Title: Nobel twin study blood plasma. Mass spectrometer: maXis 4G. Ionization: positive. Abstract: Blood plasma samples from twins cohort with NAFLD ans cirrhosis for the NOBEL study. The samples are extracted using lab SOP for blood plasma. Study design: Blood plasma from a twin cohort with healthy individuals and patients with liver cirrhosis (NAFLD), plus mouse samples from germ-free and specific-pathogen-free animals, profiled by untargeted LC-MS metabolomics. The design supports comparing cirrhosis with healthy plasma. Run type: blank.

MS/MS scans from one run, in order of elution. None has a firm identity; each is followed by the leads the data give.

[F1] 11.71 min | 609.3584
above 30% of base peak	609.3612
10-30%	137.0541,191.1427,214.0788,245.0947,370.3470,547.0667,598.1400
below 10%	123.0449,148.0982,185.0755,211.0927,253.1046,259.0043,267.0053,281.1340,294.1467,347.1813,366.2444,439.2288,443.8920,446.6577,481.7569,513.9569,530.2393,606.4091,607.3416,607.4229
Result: Reads as siloxane background ion. This scan alone may not settle the call.

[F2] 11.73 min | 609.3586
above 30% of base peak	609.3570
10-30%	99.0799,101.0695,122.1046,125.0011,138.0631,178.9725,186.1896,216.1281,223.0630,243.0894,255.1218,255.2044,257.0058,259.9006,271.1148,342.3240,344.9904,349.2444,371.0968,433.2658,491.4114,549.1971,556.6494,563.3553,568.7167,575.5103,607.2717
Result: Reads as siloxane background ion. This scan alone may not settle the call.

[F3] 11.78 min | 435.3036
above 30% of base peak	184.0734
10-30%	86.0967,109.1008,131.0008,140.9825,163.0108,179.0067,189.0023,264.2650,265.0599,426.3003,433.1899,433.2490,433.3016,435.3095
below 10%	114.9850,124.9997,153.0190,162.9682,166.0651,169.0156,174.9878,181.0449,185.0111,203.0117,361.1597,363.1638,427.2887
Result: Unassigned.

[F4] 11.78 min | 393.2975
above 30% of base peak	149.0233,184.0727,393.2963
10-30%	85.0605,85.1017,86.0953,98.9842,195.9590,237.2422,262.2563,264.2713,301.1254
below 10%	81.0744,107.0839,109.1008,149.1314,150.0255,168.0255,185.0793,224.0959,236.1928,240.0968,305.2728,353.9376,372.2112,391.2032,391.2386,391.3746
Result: Unknown.

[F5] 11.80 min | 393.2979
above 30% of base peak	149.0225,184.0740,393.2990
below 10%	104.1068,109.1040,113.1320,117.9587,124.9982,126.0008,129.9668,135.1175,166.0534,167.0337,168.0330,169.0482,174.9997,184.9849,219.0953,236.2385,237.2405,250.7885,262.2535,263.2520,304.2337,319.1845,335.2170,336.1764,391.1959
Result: Unknown.

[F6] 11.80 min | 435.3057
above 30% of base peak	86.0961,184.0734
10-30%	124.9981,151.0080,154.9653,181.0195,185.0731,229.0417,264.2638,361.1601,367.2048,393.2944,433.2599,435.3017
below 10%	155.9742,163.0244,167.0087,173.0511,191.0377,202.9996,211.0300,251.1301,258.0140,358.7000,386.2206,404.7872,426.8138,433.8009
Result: Precursor loses C2H2O to 393.2944.

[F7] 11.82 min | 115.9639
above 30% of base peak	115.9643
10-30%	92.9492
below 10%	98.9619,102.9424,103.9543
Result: Reads as inorganic or metal-containing ion.

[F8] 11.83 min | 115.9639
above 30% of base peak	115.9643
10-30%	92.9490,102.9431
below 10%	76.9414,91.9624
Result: Reads as inorganic or metal-containing ion.

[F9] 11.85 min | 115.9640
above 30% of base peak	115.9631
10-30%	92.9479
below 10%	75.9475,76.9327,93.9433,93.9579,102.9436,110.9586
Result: Reads as inorganic or metal-containing ion. This scan alone may not settle the call.

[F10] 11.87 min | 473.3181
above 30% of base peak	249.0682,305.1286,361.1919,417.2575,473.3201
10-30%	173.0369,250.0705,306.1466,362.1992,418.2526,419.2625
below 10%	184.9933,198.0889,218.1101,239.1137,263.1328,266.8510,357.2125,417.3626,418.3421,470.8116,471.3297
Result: C29H46O3P+; most likely C29H45O3P as [M+H]+. No structure assigned. Class: Benzene and substituted derivatives.
Ranked candidates for C29H45O3P [M+H]+: CC(C)(C)c1ccc(OP(C)(=O)Oc2ccc(C(C)(C)C)cc2C(C)(C)C)c(C(C)(C)C)c1: 0.25 | bis(2,4-ditert-butylphenyl) methyl phosphite, COP(Oc1ccc(C(C)(C)C)cc1C(C)(C)C)Oc1ccc(C(C)(C)C)cc1C(C)(C)C: 0.14 | Cc1cc(C(C)(C)C)c(OP(O)Oc2ccc(C(C)(C)C)cc2C(C)(C)C)c(C(C)(C)C)c1: 0.11 | none of these: 0.50
Fragment ions: 173.0369: C7H10O3P+ | 249.0682: C13H14O3P+ | 305.1286: C17H22O3P+ | 361.1919: C21H30O3P+ | 362.1992: C21H31O3P+• | 417.2575: C25H38O3P+ | 473.3201: C29H46O3P+ precursor

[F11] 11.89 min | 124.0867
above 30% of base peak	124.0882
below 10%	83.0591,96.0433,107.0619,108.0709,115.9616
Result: Composition C6H10N3+; not identified further.

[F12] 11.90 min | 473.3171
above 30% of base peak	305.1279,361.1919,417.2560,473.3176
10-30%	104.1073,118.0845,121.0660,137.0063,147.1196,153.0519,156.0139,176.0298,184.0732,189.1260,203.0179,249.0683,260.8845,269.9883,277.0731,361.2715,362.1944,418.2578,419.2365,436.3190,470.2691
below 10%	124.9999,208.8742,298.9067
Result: Composition C29H46O3P+; not identified further. This scan alone may not settle the call.

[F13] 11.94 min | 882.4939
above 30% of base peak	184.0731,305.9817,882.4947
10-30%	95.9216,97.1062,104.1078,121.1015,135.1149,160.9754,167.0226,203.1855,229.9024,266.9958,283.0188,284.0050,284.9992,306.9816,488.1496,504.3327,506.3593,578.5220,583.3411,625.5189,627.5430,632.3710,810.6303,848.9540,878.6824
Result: Not annotated.

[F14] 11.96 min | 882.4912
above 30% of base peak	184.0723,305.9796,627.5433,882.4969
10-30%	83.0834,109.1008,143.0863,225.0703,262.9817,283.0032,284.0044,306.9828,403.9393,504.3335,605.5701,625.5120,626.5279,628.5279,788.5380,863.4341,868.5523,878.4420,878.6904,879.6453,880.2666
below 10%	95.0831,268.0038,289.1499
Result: Unknown.

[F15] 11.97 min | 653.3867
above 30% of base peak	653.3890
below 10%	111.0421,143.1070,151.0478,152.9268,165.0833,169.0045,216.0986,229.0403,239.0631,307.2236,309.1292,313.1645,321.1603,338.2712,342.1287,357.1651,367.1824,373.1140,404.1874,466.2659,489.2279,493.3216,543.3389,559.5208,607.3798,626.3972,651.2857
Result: Precursor loses CH2O2 to 607.3798.

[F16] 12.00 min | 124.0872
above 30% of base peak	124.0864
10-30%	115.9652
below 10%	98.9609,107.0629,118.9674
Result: C6H10N3+; most likely C6H9N3 as [M+H]+. No structure assigned.

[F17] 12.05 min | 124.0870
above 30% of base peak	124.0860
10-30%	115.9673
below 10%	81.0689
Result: Composition C6H10N3+; not identified further. This scan alone may not settle the call.

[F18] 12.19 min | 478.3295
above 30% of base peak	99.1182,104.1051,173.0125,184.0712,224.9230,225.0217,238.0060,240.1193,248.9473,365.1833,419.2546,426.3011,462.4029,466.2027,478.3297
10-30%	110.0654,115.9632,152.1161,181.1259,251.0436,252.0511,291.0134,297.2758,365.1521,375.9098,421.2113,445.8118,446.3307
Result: Tentative composition C24H49NO6P+.

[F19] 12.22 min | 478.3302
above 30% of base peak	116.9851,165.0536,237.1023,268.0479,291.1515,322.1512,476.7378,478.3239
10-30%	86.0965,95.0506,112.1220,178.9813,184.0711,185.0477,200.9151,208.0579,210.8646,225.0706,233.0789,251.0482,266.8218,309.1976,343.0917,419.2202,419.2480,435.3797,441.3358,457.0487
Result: Tentative composition C24H49NO6P+. This scan alone may not settle the call.
